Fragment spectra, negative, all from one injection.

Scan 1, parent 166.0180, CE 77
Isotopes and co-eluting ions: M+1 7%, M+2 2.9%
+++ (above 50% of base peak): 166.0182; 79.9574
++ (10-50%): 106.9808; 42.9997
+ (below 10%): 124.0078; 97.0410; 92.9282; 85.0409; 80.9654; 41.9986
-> [M-H]- of C4H9NO4S, probably N-Acetyltaurine, CC(=O)NCCS(=O)(=O)O. Likely class: Organic sulfonic acids and derivatives. RT 222 s.
Chance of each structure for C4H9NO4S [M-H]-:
N-Acetyltaurine, CC(=O)NCCS(=O)(=O)O 0.74
not listed 0.26
Assigned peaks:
41.9986 = CNO- cyanate
80.9654 = HO3S- (loss of C4H7NO)
106.9808 = C2H3O3S- (loss of C2H5NO)
124.0078 = C2H6NO3S- taurine
166.0182 = precursor

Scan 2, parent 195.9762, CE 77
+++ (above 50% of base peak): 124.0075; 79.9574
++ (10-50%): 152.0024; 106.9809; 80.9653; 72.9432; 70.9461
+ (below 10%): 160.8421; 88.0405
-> Reads as inorganic or metal-containing ion. RT 220 s.

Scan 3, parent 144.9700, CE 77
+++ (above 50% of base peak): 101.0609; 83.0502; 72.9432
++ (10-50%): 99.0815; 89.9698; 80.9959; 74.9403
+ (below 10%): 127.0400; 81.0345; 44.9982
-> Reads as inorganic or metal-containing ion. This scan alone may not settle the call. RT 218 s.

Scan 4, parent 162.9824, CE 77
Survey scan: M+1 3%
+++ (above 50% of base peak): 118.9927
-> Tentatively PFPrA, O=C(O)C(F)(F)C(F)(F)F or a related isomer (C3HF5O2, [M-H]-). Likely class: Alkyl halides. RT 220 s.
Chance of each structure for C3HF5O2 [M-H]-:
PFPrA, O=C(O)C(F)(F)C(F)(F)F 0.48
not listed 0.52
Assigned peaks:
118.9927 = C2F5- (loss of CO2)

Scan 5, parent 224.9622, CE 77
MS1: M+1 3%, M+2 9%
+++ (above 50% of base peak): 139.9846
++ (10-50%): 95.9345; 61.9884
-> Reads as inorganic or metal-containing ion. RT 236 s.

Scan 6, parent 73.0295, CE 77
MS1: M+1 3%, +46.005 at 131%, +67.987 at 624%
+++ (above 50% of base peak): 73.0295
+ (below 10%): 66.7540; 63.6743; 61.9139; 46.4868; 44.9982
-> Composition C3H5O2-; not identified further. This scan alone may not settle the call. RT 237 s.
Chance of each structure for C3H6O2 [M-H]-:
propionate, CCC(=O)O 0.09
Hydroxyacetone, CC(=O)CO 0.05
Methyl acetate, COC(C)=O 0.03
not listed 0.83
Assigned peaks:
44.9982 = CHO2- (loss of C2H4)
73.0295 = precursor

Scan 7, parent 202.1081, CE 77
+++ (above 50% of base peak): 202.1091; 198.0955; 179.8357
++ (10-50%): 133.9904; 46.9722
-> Ion formula probably C9H16NO4-. This scan alone may not settle the call. Some main peaks are unassigned, so the spectrum may be mixed. The spectrum may be mixed. RT 220 s.

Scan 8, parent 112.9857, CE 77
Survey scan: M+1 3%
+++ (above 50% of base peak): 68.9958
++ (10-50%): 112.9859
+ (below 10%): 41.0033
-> [M-H]- of C2HF3O2, probably Trifluoroacetic acid, O=C(O)C(F)(F)F. Likely class: Carboxylic acids and derivatives. This scan alone may not settle the call. RT 222 s.
Chance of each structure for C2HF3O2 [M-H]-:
Trifluoroacetic acid, O=C(O)C(F)(F)F 0.78
not listed 0.22
Assigned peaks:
68.9958 = CF3- (loss of CO2)
112.9859 = precursor

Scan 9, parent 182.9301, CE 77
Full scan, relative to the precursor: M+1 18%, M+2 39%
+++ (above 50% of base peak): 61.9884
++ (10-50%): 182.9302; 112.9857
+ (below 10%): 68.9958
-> Reads as inorganic or metal-containing ion. RT 223 s.

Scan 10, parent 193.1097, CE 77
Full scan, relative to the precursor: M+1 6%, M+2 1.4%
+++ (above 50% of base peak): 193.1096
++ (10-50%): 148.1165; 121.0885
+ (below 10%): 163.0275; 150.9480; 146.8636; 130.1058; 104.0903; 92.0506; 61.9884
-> Fragments with one fitting formula: 92.0506 C6H6N-. Formula: undetermined. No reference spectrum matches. RT 234 s.

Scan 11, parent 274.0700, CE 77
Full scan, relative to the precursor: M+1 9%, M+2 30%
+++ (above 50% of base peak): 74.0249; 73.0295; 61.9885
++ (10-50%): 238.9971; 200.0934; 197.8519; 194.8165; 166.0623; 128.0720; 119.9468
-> Formula candidates: C8H17ClNO7- 0.65. Under C8H17ClNO7-: assigned ions: 128.0720 C6H10NO2-, 74.0249 C2H4NO2-, 73.0295 C3H5O2-. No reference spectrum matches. RT 228 s.

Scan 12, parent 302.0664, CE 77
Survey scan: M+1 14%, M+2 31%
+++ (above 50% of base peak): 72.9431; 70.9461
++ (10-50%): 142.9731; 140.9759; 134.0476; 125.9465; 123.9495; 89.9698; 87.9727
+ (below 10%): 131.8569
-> Reads as inorganic or metal-containing ion. RT 210 s.

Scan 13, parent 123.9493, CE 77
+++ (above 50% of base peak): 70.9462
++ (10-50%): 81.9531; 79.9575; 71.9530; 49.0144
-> Reads as inorganic or metal-containing ion. RT 213 s.

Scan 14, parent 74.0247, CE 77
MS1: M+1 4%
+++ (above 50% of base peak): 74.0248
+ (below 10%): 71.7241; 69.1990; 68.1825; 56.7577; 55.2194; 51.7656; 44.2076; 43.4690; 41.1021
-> Composition C2H4NO2-; not identified further. This scan alone may not settle the call. RT 227 s.

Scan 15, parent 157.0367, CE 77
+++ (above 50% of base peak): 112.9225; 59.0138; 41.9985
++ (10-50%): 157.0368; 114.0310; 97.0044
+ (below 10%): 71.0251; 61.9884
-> [M-H]- of C4H6N4O3, probably Allantoin, NC(=O)NC1N=C(O)N=C1O. Likely class: Azoles. The spectrum may be mixed. RT 225 s.
Chance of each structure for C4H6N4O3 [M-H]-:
Allantoin, NC(=O)NC1N=C(O)N=C1O 0.71
(5-hydroxy-2-oxo-1H-imidazol-3-yl)urea, NC(=O)Nn1cc(O)[nH]c1=O 0.08
(4-hydroxy-2-oxo-1H-imidazol-3-yl)urea, NC(=O)Nn1c(O)c[nH]c1=O 0.04
6-amino-5-hydroxyimino-1,3-diazinane-2,4-dione, NC1NC(=O)NC(=O)C1=NO 0.03
not listed 0.14
Assigned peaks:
41.9985 = CNO- cyanate
59.0138 = C2H3O2- (loss of C2H2N4O)
71.0251 = C2H3N2O- (loss of C2H2N2O2)
97.0044 = C3HN2O2- (loss of CH4N2O)
114.0310 = C3H4N3O2- (loss of HNCO)
157.0368 = precursor

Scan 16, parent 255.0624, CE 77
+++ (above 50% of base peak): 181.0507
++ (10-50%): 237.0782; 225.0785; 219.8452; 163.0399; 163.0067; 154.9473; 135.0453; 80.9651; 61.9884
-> Formula: undetermined. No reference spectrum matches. The spectrum may be mixed. RT 227 s.

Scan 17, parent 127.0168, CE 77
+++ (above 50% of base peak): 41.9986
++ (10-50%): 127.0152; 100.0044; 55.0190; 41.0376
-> Ion C4H3N2O3-, likely [M-H]- of C4H4N2O3; structure open. RT 221 s.
Assigned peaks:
41.9986 = CNO- (loss of C3H3NO2)
55.0190 = C3H3O- (loss of CN2O2)
100.0044 = C3H2NO3- (loss of HCN)
127.0152 = precursor

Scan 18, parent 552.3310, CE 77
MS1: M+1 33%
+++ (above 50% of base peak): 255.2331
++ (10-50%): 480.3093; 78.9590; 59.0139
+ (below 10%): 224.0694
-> Tentatively the lipid PC 18:0;O (C26H52NO9P, [M-H]-). RT 236 s.
Assigned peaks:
59.0139 = C2H3O2-
78.9590 = O3P-
224.0694 = C7H15NO5P-
255.2331 = C16H31O2-
480.3093 = C23H47NO7P- (loss of C3H4O2)

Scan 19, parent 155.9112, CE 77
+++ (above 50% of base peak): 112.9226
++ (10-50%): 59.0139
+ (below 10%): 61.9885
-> Reads as inorganic or metal-containing ion. This scan alone may not settle the call. RT 219 s.

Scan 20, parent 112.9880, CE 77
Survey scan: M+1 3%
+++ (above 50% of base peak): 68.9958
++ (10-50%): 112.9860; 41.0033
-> Ion C4HO4-, likely [M-H]- of C4H2O4; structure open. RT 223 s.

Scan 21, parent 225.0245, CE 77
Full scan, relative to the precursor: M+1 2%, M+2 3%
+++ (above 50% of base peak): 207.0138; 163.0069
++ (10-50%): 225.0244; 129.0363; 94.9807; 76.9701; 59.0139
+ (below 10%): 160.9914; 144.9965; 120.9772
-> Neutral losses: H2O to 207.0138. Fragments with one fitting formula: 59.0139 C2H3O2-. Formula: undetermined. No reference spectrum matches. RT 211 s.

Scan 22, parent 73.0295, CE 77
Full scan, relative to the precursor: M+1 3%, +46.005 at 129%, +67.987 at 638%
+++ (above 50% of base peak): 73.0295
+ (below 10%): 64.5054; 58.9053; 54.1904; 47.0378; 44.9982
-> Composition C3H5O2-; not identified further. RT 230 s.
Chance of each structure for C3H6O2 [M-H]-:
propionate, CCC(=O)O 0.28
not listed 0.72
Assigned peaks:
44.9982 = CHO2- (loss of C2H4)
73.0295 = precursor

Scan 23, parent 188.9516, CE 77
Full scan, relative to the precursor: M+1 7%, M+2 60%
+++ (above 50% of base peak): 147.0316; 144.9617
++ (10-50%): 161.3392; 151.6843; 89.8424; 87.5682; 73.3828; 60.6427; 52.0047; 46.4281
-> Ion C7H3Cl2O2-, likely [M-H]- of C7H4Cl2O2; structure open. Some main peaks are unassigned, so the spectrum may be mixed. RT 209 s.

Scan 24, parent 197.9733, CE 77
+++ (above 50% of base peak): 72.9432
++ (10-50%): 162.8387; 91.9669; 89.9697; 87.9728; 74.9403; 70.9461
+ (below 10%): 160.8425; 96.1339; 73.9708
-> Reads as inorganic or metal-containing ion. RT 207 s.

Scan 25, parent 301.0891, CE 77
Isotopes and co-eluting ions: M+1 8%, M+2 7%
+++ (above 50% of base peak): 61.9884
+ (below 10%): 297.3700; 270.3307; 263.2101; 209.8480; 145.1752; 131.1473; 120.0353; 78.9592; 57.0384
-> Formula candidates: C8H17N2O10- 0.24. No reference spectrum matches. RT 231 s.

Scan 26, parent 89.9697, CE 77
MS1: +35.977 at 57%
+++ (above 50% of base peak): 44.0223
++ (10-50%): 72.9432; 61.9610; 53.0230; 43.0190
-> Neutral losses: NH3 to 72.9432. Formula: undetermined. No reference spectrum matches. RT 218 s.

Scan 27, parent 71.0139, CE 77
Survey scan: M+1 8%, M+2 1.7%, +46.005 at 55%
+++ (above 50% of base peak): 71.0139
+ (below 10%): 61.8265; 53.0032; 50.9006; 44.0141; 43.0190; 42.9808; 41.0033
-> Composition C3H3O2-; not identified further. Possibly formed in the source. RT 233 s.
Assigned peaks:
41.0033 = C2HO- (loss of CH2O)
43.0190 = C2H3O- (loss of CO)
53.0032 = C3HO- (loss of H2O)
71.0139 = precursor

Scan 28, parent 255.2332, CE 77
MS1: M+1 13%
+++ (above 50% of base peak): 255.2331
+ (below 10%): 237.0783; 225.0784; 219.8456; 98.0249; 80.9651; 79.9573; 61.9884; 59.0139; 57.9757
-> Ion formula probably C16H31O2-. RT 225 s.

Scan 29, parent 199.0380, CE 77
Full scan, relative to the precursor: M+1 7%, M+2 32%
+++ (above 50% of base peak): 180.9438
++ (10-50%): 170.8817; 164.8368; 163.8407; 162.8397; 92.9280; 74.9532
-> Reads as inorganic or metal-containing ion. RT 215 s.

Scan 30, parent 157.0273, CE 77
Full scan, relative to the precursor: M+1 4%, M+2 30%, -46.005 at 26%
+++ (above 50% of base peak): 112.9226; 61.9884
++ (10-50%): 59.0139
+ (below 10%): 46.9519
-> Reads as inorganic or metal-containing ion. This scan alone may not settle the call. RT 208 s.

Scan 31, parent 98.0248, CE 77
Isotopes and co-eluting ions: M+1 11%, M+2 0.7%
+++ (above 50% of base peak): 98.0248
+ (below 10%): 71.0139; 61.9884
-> Composition C4H4NO2-; not identified further. RT 232 s.

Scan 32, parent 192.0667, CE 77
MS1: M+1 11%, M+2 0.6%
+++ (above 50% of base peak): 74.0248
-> [M-H]- of C10H11NO3, probably Phenylacetylglycine, O=C(O)CNC(=O)Cc1ccccc1. This scan alone may not settle the call. RT 227 s.
Chance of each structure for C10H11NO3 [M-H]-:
Phenylacetylglycine, O=C(O)CNC(=O)Cc1ccccc1 0.87
not listed 0.13
Assigned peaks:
74.0248 = C2H4NO2- glycinate

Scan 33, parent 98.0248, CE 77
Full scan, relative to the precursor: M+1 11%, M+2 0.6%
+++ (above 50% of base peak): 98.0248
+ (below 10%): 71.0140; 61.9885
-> Composition C4H4NO2-; not identified further. RT 228 s.
Assigned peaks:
71.0140 = C3H3O2- (loss of HCN)
98.0248 = precursor

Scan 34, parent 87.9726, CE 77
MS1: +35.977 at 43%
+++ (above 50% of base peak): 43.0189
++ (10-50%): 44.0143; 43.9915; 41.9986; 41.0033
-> Reads as inorganic or metal-containing ion. This scan alone may not settle the call. RT 221 s.

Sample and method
Species: Mus musculus
MS platform: Thermo orbitrap exploris 240
Preparation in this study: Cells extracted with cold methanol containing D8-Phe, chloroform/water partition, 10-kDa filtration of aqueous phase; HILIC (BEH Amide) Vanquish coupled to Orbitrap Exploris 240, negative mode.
Material: differentiated brown adipocytes
Genotype: control (empty vector)
Treatment: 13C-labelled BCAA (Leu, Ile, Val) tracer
Time: 24 h
Sample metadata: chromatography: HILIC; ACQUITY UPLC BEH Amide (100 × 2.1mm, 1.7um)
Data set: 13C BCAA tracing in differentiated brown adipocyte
